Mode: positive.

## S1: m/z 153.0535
m/z 92.945: 146; 94.043: 110; 106.900: 93; 106.996: 148; 107.049: 999 "C7H7O+ hydroxybenzyl"; 108.051: 97
ID: Likely 4-hydroxyphenylacetic acid, O=C(O)Cc1ccc(O)cc1 (C8H8O3, [M+H]+). Confidence 0.72. Elutes at 146 s.
Chance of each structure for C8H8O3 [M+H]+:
- 72% 4-hydroxyphenylacetic acid, O=C(O)Cc1ccc(O)cc1
- 28% something else

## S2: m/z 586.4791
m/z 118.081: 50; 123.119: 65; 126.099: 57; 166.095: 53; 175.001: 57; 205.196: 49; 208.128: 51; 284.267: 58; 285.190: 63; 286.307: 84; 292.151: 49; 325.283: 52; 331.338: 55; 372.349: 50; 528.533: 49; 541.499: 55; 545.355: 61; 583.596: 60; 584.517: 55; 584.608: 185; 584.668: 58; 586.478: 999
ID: No confident match or formula. Elutes at 627 s.

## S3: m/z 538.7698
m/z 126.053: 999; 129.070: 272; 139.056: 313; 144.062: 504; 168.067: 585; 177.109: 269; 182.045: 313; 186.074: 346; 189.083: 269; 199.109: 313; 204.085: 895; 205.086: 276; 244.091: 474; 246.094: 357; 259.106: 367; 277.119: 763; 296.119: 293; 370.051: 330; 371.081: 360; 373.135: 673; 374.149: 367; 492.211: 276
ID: By mass alone: 129.070 C10H9+. Elutes at 196 s.

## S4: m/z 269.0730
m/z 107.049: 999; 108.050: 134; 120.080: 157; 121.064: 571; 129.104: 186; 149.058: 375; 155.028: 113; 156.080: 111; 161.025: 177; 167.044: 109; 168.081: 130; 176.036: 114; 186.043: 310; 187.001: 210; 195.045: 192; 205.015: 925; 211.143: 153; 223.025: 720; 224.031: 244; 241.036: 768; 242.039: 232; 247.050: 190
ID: By mass alone: 156.080 C11H10N+. Elutes at 203 s.

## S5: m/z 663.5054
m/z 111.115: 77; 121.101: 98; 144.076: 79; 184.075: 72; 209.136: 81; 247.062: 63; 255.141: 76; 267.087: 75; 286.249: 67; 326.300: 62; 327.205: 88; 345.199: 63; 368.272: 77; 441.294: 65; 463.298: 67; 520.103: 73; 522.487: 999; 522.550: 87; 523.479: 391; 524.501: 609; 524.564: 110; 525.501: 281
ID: Mass differences fit C2H8NO4P to 522.487. By mass alone: 121.101 C9H13+. Elutes at 541 s.

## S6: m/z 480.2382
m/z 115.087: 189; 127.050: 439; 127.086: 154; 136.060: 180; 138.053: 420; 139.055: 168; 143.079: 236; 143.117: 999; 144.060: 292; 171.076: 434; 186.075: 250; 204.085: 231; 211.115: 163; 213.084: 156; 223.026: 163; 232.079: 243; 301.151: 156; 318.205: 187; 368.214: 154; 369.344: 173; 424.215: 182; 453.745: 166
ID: By mass alone: 115.087 C5H11N2O+. Elutes at 193 s.

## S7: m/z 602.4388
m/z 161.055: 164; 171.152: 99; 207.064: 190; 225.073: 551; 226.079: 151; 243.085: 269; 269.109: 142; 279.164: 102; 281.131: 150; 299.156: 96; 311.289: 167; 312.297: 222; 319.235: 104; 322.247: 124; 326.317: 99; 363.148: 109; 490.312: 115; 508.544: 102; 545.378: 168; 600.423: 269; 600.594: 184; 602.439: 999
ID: Ion formula probably C36H60NO6+. Elutes at 593 s.

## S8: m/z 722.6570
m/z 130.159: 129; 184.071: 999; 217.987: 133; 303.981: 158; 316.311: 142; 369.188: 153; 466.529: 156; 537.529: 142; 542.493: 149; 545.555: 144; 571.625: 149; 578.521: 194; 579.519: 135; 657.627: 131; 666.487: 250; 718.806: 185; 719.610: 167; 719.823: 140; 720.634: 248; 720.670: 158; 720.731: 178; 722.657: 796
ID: By mass alone: 130.159 C8H20N+. Elutes at 786 s.

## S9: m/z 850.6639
m/z 111.119: 39; 116.070: 45 "C5H10NO2+"; 118.086: 45 "C5H12NO2+"; 144.077: 40; 158.959: 49; 179.973: 42; 181.124: 44; 184.072: 999 "C5H15NO4P+"; 185.076: 46; 430.190: 41; 439.508: 51; 509.549: 39; 522.590: 114; 711.613: 40; 780.542: 79; 782.571: 70; 789.581: 40; 790.576: 84; 793.599: 51; 847.553: 40; 848.639: 49; 850.664: 63 "C50H93NO7P+ (precursor)"
ID: Likely the lipid PC O-42:5 (C50H92NO7P, [M+H]+). Confidence 0.74. Elutes at 600 s.

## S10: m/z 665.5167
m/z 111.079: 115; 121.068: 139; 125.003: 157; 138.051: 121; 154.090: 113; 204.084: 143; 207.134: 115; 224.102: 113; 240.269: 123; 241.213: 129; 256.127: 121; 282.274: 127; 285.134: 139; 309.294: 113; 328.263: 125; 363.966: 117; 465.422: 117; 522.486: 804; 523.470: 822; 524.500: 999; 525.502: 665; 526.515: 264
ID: Mass differences fit C2H8NO4P to 524.500. Elutes at 535 s.

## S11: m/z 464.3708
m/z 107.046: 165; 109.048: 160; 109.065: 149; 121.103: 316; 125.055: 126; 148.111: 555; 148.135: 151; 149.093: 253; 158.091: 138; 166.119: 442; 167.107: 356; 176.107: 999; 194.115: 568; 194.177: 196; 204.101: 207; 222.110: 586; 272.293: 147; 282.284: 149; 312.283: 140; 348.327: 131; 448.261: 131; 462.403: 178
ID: Ion formula probably C28H50NO4+. Elutes at 565 s.

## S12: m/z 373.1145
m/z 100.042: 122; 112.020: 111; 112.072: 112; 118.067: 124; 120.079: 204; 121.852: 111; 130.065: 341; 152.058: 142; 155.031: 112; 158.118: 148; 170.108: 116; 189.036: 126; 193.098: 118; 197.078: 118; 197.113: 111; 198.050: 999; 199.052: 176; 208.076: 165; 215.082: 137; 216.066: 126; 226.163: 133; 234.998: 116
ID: By mass alone: 158.118 C8H16NO2+, 130.065 C9H8N+. Elutes at 245 s.

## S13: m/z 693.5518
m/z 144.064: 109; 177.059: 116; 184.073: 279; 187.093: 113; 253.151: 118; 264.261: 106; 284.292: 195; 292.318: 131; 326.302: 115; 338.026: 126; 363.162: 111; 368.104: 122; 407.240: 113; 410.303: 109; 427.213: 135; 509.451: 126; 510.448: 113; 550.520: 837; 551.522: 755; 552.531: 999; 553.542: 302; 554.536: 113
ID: Mass differences fit C2H8NO4P to 552.531. By mass alone: 144.064 C6H10NO3+. Elutes at 420 s.

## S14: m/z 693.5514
m/z 98.062: 114; 141.067: 106 "C4H14O3P+"; 144.070: 121; 184.072: 227 "C5H15NO4P+"; 184.106: 103; 204.111: 145; 232.921: 194; 250.939: 101; 264.270: 118; 267.269: 101 "C18H35O+"; 271.222: 106; 284.289: 160; 284.949: 103; 382.270: 109 "C18H41NO5P+"; 388.063: 108; 504.088: 140; 518.350: 118; 543.259: 118; 550.516: 793 "C35H68NO3+ loss of C2H10NO4P"; 551.522: 243; 552.531: 999 "C35H70NO3+ loss of C2H8NO4P"; 553.534: 565
ID: Ion formula probably C37H78N2O7P+. Confidence 0.54. Elutes at 802 s.

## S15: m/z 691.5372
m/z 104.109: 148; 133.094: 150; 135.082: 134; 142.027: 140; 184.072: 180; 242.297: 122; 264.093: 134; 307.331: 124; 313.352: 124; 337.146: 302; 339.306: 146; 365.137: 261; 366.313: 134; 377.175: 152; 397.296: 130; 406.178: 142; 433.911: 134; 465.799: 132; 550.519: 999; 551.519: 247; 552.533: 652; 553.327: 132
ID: Mass differences fit C2H8NO4P to 550.519. Tentative formulas, best first: C44H71N2O4+ (score 0.08, explains 63%). Elutes at 399 s.

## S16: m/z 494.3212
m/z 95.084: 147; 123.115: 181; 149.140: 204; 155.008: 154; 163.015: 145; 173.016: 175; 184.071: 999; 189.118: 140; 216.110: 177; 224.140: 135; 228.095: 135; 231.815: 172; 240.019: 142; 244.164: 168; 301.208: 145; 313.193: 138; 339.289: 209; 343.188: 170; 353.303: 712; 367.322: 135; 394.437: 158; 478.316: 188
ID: Ion formula probably C24H49NO7P+. Elutes at 410 s.

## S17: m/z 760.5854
m/z 103.123: 117; 121.059: 110; 138.086: 121; 180.956: 76; 184.073: 999 "C5H15NO4P+"; 185.078: 78; 249.157: 74; 262.005: 110; 269.967: 82; 366.805: 65; 410.167: 76; 474.975: 69; 482.832: 89; 518.767: 76; 529.142: 86; 548.937: 67; 586.729: 89; 600.684: 71; 621.599: 69; 725.730: 95; 727.408: 63; 760.576: 154 "C42H83NO8P+ (precursor)"
ID: A weak lead: PC 34:1, C42H82NO8P, [M+H]+. This scan alone may not settle the call. Confidence 0.68. Elutes at 813 s.

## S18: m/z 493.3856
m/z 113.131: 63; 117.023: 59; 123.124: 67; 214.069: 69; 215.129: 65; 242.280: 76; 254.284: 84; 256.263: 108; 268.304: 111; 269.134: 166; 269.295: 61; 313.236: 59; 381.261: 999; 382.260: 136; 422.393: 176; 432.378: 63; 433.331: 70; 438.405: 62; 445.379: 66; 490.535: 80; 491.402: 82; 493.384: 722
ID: By mass alone: 113.131 C8H17+. Elutes at 632 s.

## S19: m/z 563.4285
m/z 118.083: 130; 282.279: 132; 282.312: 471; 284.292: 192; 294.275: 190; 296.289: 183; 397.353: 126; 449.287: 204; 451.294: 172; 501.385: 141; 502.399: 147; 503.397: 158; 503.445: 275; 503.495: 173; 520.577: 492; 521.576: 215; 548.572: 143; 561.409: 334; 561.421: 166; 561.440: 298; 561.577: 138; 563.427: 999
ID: No annotation. Elutes at 634 s.

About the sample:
Source: Homo sapiens
Instrument: maXis
Clinical group: cystic fibrosis
Dose: pH 7
Material: cystic fibrosis sputum
Treatment: culture in medium at set pH
Title: WinCF pH Experiment Dec 2015
Tags: Cystic Fibrosis
